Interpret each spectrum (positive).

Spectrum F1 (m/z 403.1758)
105.032, 7 (C7H5O+); 137.017, 23; 149.060, 12 (C9H9O2+); 159.017, 6; 177.025, 14; 188.989, 6; 216.984, 12; 245.051, 13; 273.041, 36 (C14H9O6+); 291.052, 46 (C14H11O7+); 301.109, 9 (C17H17O5+); 347.117, 41 (C18H19O7+ loss of C4H8); 348.121, 10; 403.177, 100 (precursor)
Best ion formula, uncertain: C22H27O7+. Confidence 0.57. It comes off at 6.5 min.

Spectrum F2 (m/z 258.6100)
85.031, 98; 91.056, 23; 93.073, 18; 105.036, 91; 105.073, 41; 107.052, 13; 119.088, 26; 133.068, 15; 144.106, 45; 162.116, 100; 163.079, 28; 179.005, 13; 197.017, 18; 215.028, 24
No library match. No confident formula. It comes off at 4.7 min.

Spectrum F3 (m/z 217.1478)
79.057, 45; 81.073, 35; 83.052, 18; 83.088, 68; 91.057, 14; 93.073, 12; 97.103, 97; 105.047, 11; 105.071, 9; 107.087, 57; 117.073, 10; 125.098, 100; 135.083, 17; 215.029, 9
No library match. No confident formula. Small ions: 125.098 C8H13O+, 97.103 C7H13+. It comes off at 4.8 min.

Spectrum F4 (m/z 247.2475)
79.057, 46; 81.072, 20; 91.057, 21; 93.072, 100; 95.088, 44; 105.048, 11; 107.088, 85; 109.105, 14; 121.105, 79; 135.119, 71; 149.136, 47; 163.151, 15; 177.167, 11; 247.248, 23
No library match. No confident formula. It comes off at 8.2 min.

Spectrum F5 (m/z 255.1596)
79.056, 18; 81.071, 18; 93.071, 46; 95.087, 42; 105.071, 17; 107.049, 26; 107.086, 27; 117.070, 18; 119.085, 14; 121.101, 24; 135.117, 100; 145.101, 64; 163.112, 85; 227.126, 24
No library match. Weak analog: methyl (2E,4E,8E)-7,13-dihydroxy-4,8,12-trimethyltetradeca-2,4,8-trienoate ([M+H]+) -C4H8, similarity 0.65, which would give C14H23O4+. Ranked ion formulas (unconfirmed): C14H23O4+ 0.70; C15H19N4+ 0.15. If right, neutral C14H22O4, [M+H]+. If C14H23O4+: assigned ions: 227.126 C12H19O4+, 163.112 C11H15O+, 145.101 C11H13+, 135.117 C10H15+, 121.101 C9H13+, 119.085 C9H11+, 117.070 C9H9+, 107.086 C8H11+, 107.049 C7H7O+, 105.071 C8H9+, 95.087 C7H11+, 93.071 C7H9+, 81.071 C6H9+, 79.056 C6H7+. It comes off at 5.5 min.

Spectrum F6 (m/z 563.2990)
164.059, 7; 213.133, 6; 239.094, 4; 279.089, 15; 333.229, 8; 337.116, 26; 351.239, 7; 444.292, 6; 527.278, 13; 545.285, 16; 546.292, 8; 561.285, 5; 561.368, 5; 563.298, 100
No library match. No confident formula. Losses from the precursor: H2O to 545.285, 2 H2O to 527.278. It comes off at 4.3 min.

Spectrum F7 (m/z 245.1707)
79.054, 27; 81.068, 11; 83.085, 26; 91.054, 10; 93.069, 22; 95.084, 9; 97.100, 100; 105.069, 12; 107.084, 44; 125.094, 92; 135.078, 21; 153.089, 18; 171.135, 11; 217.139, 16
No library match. No confident formula. Losses from the precursor: C2H4 to 217.139. Small ions: 83.085 C6H11+. It comes off at 6.3 min.

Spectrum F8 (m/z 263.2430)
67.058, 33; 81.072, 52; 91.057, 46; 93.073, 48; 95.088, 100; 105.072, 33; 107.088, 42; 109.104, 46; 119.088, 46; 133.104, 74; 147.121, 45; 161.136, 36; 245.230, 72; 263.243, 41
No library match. No confident formula. It comes off at 7.8 min.

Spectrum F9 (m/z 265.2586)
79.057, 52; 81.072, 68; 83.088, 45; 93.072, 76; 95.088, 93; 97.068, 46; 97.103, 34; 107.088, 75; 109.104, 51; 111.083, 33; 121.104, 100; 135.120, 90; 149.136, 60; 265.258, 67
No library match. No confident formula. It comes off at 8.2 min.

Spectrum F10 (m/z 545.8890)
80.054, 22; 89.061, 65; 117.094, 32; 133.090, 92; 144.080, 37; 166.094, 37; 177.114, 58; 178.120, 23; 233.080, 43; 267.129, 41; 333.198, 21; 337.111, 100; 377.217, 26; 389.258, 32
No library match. No confident formula. Small ions: 89.061 C4H9O2+. It comes off at 7.9 min.

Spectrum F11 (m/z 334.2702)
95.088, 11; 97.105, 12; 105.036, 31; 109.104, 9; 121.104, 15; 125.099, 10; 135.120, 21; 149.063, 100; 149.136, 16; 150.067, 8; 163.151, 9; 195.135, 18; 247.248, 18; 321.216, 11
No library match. No confident formula. Small ions: 95.088 C7H11+. It comes off at 8.2 min.

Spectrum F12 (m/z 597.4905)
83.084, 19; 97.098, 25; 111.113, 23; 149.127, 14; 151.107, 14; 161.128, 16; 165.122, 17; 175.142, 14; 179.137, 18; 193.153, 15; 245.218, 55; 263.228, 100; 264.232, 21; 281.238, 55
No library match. No confident formula. Small ions: 151.107 C5H15N2O3+, 149.127 C6H17N2O2+. It comes off at 6.8 min.

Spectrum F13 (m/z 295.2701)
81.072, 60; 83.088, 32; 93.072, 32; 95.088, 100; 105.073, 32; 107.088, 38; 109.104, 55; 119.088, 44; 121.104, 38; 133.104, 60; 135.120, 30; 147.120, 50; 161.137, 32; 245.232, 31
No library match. No confident formula. It comes off at 7.8 min.

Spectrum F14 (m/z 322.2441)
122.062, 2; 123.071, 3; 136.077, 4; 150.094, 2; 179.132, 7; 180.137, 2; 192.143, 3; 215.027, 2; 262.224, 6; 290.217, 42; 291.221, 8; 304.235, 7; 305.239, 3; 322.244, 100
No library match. No confident formula. Losses from the precursor: H2O to 304.235, CH4O to 290.217, C2H4O2 to 262.224. It comes off at 4.9 min.

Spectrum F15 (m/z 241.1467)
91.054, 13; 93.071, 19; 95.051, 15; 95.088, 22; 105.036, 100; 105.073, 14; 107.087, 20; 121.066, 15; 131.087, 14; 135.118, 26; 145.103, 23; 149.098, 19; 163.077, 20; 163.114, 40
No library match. No confident formula. Losses from the precursor: C6H10O4 to 95.088. Small ions: 135.118 C10H15+, 107.087 C8H11+, 95.051 C6H7O+, 93.071 C7H9+. It comes off at 5.1 min.

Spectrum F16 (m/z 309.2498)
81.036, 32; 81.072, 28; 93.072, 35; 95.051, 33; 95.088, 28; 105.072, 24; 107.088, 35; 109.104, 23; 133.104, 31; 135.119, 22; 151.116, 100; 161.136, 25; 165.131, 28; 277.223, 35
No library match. No confident formula. Losses from the precursor: CH4O to 277.223. Small ions: 95.051 C6H7O+, 93.072 C7H9+, 81.036 C5H5O+. It comes off at 7.7 min.

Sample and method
Sample origin: Homo sapiens
Mass spectrometer: maXis
Preparation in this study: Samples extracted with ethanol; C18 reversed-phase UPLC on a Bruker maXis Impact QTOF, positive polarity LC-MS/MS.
Clinical group: healthy late preterm infant
Material: feces
Method: C18 RP-UPLC maXis Impact positive mode
Repository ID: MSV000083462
